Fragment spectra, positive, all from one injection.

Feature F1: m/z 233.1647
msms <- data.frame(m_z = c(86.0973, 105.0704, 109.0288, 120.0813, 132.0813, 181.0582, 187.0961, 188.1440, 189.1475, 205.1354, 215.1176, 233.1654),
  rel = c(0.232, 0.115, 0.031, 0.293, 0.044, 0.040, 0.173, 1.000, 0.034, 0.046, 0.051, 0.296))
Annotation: Tentative composition C14H21N2O+. Eluted at 10.0 min.

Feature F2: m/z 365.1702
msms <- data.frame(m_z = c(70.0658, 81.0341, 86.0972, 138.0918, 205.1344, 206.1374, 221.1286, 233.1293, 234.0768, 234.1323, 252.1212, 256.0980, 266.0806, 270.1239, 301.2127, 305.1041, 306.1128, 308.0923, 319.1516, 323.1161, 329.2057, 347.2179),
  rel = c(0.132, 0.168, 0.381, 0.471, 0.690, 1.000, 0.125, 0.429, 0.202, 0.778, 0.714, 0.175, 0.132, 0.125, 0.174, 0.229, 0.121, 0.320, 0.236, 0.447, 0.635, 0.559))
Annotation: Losses from the precursor: C5H8O4 to 233.1293. Fragments with one fitting formula: 138.0918 C8H12NO+, 86.0972 C5H12N+, 81.0341 C5H5O+. Eluted at 10.0 min.

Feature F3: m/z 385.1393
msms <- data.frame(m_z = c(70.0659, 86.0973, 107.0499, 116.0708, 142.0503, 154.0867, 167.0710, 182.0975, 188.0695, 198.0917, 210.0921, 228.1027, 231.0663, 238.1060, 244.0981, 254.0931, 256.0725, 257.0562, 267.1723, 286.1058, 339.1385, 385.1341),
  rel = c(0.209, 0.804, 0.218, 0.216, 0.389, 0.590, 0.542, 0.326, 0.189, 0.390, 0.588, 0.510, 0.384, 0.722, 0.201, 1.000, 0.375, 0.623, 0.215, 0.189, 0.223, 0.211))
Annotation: Fragments with one fitting formula: 154.0867 C8H12NO2+, 142.0503 C6H8NO3+, 86.0973 C5H12N+. Eluted at 10.0 min.

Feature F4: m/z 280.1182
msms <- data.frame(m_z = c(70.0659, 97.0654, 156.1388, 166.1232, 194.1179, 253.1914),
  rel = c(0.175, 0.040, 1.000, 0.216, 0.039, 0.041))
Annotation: Peaks explained: 166.1232 C10H16NO+, 97.0654 C6H9O+, 70.0659 C4H8N+. Likely formula C14H17NO5 ([M+H]+, ion C14H18NO5+). Eluted at 10.0 min.

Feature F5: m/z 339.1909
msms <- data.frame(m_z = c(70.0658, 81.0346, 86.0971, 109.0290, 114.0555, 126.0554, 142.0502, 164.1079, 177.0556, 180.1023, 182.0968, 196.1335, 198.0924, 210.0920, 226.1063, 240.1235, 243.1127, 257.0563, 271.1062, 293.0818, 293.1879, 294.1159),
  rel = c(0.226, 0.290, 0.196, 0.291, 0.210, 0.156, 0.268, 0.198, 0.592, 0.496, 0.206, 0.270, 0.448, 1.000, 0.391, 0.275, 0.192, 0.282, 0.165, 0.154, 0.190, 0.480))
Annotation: Ranked ion formulas (unconfirmed): C17H27N2O5+, score 0.76. If right, neutral C17H26N2O5, [M+H]+. Assuming C17H27N2O5+: fragment formulas: 210.0920 C14H12NO+, 177.0556 C10H9O3+. Losses from the precursor: CH2O2 to 293.1879. Eluted at 10.0 min.

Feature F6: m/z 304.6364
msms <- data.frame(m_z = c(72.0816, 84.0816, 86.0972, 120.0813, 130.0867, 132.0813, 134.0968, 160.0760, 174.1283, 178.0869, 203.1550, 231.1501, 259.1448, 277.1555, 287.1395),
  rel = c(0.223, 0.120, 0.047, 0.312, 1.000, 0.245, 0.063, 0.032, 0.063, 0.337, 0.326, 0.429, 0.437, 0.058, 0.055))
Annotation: Fragments with one fitting formula: 84.0816 C5H10N+, 72.0816 C4H10N+. Eluted at 10.0 min.

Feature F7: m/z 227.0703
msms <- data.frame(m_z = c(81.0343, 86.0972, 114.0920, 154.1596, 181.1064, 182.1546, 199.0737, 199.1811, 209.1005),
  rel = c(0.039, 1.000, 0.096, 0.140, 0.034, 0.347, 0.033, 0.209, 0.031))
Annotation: Fragments with one fitting formula: 86.0972 C5H12N+. Eluted at 10.0 min.

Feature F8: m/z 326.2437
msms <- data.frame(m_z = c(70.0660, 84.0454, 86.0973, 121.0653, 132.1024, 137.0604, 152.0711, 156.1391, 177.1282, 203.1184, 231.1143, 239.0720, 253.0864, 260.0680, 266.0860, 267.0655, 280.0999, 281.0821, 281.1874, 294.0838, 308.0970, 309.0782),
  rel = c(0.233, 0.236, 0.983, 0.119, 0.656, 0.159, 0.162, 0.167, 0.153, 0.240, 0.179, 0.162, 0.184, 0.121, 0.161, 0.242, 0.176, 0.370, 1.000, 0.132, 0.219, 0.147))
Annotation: Ranked ion formulas (unconfirmed): C17H32N3O3+, score 0.32. Losses from the precursor: C2H7N to 281.1874. Fragments with one fitting formula: 132.1024 C6H14NO2+, 86.0973 C5H12N+, 84.0454 C4H6NO+. Eluted at 10.0 min.

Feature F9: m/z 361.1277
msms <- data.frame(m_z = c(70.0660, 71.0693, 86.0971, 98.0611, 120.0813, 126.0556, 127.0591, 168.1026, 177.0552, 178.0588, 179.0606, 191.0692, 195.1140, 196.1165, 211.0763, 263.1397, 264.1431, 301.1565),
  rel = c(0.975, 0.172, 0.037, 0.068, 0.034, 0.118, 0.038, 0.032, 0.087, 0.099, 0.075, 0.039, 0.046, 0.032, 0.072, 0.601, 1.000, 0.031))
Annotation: Fragments with one fitting formula: 126.0556 C6H8NO2+, 98.0611 C5H8NO+, 70.0660 C4H8N+. Eluted at 10.0 min.

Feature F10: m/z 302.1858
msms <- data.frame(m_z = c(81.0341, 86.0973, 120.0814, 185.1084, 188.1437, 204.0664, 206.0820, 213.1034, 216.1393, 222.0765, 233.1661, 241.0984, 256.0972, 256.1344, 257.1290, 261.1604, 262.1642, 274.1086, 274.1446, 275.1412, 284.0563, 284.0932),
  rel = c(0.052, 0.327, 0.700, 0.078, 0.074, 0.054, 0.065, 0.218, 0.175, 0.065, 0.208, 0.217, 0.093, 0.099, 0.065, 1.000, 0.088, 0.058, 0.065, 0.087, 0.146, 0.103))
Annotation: Tentative composition C17H24N3O2+. Eluted at 10.0 min.

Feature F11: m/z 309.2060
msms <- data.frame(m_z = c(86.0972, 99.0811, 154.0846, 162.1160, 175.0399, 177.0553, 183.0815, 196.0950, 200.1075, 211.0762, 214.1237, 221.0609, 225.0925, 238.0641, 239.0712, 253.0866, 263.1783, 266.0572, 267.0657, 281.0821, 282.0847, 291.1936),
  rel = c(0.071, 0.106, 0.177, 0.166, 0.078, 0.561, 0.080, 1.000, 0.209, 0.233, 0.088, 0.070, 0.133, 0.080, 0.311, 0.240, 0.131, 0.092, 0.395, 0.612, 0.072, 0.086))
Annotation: Tentative composition C18H29O4+. Some main peaks are unassigned, so the spectrum may be mixed. Eluted at 10.0 min.

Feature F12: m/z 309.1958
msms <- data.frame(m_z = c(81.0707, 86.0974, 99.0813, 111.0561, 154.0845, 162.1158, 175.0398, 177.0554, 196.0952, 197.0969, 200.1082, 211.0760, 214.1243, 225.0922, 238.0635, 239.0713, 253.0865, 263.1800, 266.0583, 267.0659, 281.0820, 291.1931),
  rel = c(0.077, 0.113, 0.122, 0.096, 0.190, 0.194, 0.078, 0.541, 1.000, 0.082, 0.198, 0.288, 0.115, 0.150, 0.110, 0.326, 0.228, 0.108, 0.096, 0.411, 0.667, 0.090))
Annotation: Likely calcium adduct ion: CaC14H32NO2Na+. Eluted at 10.0 min.

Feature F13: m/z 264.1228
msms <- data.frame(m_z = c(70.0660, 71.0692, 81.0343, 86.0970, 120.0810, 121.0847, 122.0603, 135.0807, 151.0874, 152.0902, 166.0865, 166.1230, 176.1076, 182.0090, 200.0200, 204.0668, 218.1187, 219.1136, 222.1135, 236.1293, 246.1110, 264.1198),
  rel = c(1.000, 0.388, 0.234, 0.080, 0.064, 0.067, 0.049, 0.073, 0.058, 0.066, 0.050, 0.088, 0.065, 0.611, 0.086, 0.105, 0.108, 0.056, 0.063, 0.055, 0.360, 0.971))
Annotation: Losses from the precursor: CH2O2 to 218.1187. Fragments with one fitting formula: 86.0970 C5H12N+, 81.0343 C5H5O+, 70.0660 C4H8N+. Eluted at 10.0 min.

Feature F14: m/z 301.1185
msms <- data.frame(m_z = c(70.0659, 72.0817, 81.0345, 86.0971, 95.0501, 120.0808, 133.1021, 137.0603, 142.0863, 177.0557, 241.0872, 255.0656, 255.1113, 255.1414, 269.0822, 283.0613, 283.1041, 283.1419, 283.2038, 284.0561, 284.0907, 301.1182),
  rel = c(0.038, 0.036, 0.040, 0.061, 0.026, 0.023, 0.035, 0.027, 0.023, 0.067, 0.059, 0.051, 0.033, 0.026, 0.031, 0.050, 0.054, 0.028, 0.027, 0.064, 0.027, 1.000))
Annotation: Ion formula C16H17N2O4+; adduct and structure open. A better scan would help confirm this. Eluted at 10.0 min.

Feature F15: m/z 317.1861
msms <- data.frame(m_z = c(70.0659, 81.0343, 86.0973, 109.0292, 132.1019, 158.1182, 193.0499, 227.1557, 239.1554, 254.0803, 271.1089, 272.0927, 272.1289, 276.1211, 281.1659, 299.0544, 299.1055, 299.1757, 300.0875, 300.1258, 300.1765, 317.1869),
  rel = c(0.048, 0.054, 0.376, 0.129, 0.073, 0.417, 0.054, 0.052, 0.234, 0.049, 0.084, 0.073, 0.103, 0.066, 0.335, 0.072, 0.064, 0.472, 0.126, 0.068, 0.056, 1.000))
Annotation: Reads as metal adduct ion. Eluted at 10.0 min.

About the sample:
Source given for the study: cereal vinegar sediment (food)
MS platform: Q Exactive HF-X
Preparation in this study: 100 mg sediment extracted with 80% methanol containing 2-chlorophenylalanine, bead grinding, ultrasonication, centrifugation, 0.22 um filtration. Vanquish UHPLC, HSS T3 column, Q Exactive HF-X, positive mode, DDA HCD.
This injection: method: positive mode, HSS T3, Q Exactive HF-X; material: cereal vinegar sediment; extract: 80% methanol
Project: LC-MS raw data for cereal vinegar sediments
